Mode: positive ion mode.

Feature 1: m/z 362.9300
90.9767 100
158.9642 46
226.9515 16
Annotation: Likely salt cluster ion: C2H9O10SNa6+. tR 0.3 min.

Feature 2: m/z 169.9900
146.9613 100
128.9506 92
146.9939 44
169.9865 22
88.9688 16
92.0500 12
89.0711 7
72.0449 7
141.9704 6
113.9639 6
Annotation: Reads as inorganic or metal-containing ion. tR 0.3 min.

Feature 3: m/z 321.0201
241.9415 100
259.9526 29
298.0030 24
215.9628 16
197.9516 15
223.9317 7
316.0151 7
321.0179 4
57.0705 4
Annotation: Reads as inorganic or metal-containing ion. tR 1.7 min.

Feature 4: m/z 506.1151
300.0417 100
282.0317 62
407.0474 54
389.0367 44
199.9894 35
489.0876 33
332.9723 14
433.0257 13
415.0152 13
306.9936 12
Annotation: Losses from the precursor: NH3 to 489.0876. Candidate ion formulas, none certain: C23H25ClN3O6S+ (score 0.08, explains 77%). tR 1.7 min.

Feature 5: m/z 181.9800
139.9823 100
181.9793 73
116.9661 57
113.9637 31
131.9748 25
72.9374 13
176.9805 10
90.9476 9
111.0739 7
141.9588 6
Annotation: Reads as inorganic or metal-containing ion. tR 1.7 min.

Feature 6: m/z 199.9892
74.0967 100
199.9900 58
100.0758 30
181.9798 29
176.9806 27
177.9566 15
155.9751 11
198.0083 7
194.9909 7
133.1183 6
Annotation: Losses from the precursor: H2O to 181.9798. tR 1.8 min.

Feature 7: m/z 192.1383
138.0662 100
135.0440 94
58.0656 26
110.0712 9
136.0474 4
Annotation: Ion formula probably C12H18NO+. This spectrum alone may not be enough to confirm it. Much of the strong signal is not assigned to this ion. tR 1.8 min.

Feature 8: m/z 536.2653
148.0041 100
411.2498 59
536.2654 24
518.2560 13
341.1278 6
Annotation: Losses from the precursor: H2O to 518.2560. Assigned ions: 411.2498 C24H36NaO4+, 148.0041 C2H7NNaO3S+. Tentatively CC(CCC(=O)NCCS(=O)(=O)O)C1CCC2C3C(O)CC4CC(=O)CCC4(C)C3CC(O)C12C or a related isomer (C26H43NO7S, [M+Na]+). Likely class: Steroids and steroid derivatives. tR 3.8 min.
Structure candidates for C26H43NO7S [M+Na]+, most likely first: 38% CC(CCC(=O)NCCS(=O)(=O)O)C1CCC2C3C(O)CC4CC(=O)CCC4(C)C3CC(O)C12C | 24% 7-oxo-taurodeoxycholate, CC(CCC(=O)NCCS(=O)(=O)O)C1CCC2C3C(=O)CC4CC(O)CCC4(C)C3CC(O)C12C | 7% CC(CCC(=O)NCCS(=O)(=O)O)C1CCC2C3C(O)CC4CC(O)CCC4(C)C3CC(=O)C12C | 31% something else

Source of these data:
Acquired on: Q Exactive
Preparation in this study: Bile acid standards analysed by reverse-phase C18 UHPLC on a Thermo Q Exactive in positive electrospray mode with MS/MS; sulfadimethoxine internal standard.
Material: taurocholic acid
Run type: standard
Method: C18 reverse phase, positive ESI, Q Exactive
Title: ONR Primary Bile acids
Repository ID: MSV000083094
